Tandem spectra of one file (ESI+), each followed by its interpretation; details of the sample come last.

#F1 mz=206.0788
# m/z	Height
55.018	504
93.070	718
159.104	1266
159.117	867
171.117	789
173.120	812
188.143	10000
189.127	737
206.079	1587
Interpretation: Ion formula C9H13NNaO3+; adduct and structure open. This ion alone may not settle the call. tR 2.4 min.

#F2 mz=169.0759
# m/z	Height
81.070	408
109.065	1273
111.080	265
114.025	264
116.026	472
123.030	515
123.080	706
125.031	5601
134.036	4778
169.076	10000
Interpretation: No formula scored well. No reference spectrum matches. tR 2.3 min.

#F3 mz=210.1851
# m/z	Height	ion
84.081	421	C5H10N+
107.086	348	C8H11+
110.060	373	C6H8NO+
133.101	504	C10H13+ loss of C3H11NO
135.117	637	C10H15+ loss of C3H9NO
137.120	326
164.107	1290
192.101	1611
192.174	936	C13H22N+ loss of H2O
210.185	10000	precursor
Interpretation: Tentative composition C13H24NO+. Confidence 0.66. tR 2.3 min.

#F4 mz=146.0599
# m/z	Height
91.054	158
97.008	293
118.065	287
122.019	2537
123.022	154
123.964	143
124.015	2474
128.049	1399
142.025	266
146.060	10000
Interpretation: Ion formula C9H8NO+; adduct and structure open. tR 2.3 min.

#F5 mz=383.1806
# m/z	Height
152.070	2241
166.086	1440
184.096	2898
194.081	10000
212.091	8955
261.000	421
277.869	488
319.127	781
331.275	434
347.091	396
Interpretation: Ranked ion formulas (unconfirmed): C18H27N2O7+ 0.75. Assuming C18H27N2O7+: peaks explained: 212.091 C10H14NO4+, 194.081 C10H12NO3+, 184.096 C9H14NO3+, 166.086 C9H12NO2+, 152.070 C8H10NO2+. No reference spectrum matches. tR 2.3 min.

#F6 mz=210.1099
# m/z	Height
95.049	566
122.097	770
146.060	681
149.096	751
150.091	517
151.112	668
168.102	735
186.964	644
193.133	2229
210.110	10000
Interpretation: Tentative composition C9H17NNaO3+. This ion alone may not settle the call. tR 2.5 min.

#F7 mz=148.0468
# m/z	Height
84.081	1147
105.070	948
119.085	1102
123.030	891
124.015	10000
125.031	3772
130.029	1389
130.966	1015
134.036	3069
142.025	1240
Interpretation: No formula scored well. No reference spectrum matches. tR 2.4 min.

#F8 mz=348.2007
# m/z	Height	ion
86.060	2008	C4H8NO+
87.044	1156	C4H7O2+
98.060	1829	C5H8NO+
138.055	1360	C7H8NO2+
149.096	1519	C10H13O+
252.160	1793	C14H22NO3+ loss of C2H8O4
284.092	2139
288.180	3064	C14H26NO5+ loss of C2H4O2
294.171	2537	C16H24NO4+ loss of 3 H2O
348.201	10000	precursor
Interpretation: Tentative composition C16H30NO7+. Confidence 0.79. tR 2.5 min.

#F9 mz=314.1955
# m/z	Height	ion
54.008	468
70.065	987	C4H8N+
73.033	497
84.081	1086	C5H10N+
250.181	1361	C15H24NO2+ loss of CH2O2 + H2O
278.174	1306	C16H24NO3+ loss of 2 H2O
292.361	592
296.185	3743	C16H26NO4+ loss of H2O
314.197	10000	precursor
Interpretation: Tentative composition C16H28NO5+. Confidence 0.88. tR 2.4 min.
Structure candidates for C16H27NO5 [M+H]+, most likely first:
CC(O)CCCCC(C)C(O)=C1C(=O)C(C(C)O)N(C)C1=O 0.17
none of these 0.83

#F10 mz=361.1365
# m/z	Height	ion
72.081	3032	C4H10N+
86.096	911	C5H12N+
167.993	714
190.048	2120	C8H9NNaO3+
201.123	1028	C9H17N2O3+
229.118	684	C10H17N2O4+
297.081	1274
329.110	6226	C15H18N2NaO5+ loss of CH4O
339.278	860
361.137	10000	precursor
Interpretation: Tentative composition C16H22N2NaO6+. Confidence 0.74. tR 2.4 min.

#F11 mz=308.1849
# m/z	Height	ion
55.055	706	C4H7+
70.066	432	C4H8N+
80.050	747	C5H6N+
86.096	444	C5H12N+
101.060	1271	C5H9O2+
122.060	2688	C7H8NO+
122.067	541
190.122	2272	C12H16NO+
208.133	1482	C12H18NO2+
308.185	10000	precursor
Interpretation: Tentative composition C17H26NO4+. This scan alone may not settle the call. Confidence 0.77. tR 2.4 min.

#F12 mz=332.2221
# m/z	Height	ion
55.055	349	C4H7+
101.060	358	C5H9O2+
172.112	580	C12H14N+
181.213	213
186.127	654	C13H16N+
214.158	729	C15H20N+
232.170	1206	C15H22NO+
245.089	222
296.187	244
332.222	10000	precursor
Interpretation: Tentative composition C20H30NO3+. This scan alone may not settle the call. Confidence 0.80. tR 2.4 min.

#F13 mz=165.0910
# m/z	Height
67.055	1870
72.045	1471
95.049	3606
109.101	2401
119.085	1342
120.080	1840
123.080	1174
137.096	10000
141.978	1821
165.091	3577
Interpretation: Neutral losses: CO to 137.096, C2H2O to 123.080, CH2O2 to 119.085. Small ions: 137.096 C9H13O+, 123.080 C8H11O+, 120.080 C8H10N+, 119.085 C9H11+, 109.101 C8H13+, 95.049 C6H7O+, 67.055 C5H7+. Possible markers: 120.080 (phenylalanine immonium). No formula scored well. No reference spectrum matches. tR 2.5 min.

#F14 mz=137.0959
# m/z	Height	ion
55.935	7573
67.054	3813	C5H7+ loss of C4H6O
88.968	2361
91.054	4788	C7H7+ loss of C2H6O
93.070	3367	C7H9+ loss of C2H4O
95.086	3774	C7H11+ loss of C2H2O
109.065	2373	C7H9O+ loss of C2H4
109.101	2830	C8H13+ loss of CO
128.951	9922
137.096	10000	precursor
Interpretation: Ion formula C9H13O+; adduct and structure open. Confidence 1.00. tR 2.3 min.

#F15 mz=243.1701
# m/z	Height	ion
70.065	1074	C4H8N+
107.085	701	C8H11+
121.100	620	C9H13+
130.086	685	C6H12NO2+
135.117	770	C10H15+
153.127	978	C10H17O+ loss of C2H6N2O2
181.121	1619	C11H17O2+ loss of CH6N2O
208.134	1041	C12H18NO2+ loss of H2O + NH3
226.143	605	C12H20NO3+ loss of NH3
243.170	10000	precursor
Interpretation: Tentative composition C12H23N2O3+. Confidence 0.82. tR 2.4 min.

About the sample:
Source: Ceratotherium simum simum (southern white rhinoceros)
MS platform: Q Exactive
Study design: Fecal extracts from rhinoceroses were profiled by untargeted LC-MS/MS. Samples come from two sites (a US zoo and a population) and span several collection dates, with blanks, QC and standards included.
Sample metadata: extract: methanol-water (1:1); material: feces; method: C18 reverse phase, positive ESI, Q Exactive; sex: female; health: healthy
Title: SD Zoo - Rhino fecal samples 2019
MassIVE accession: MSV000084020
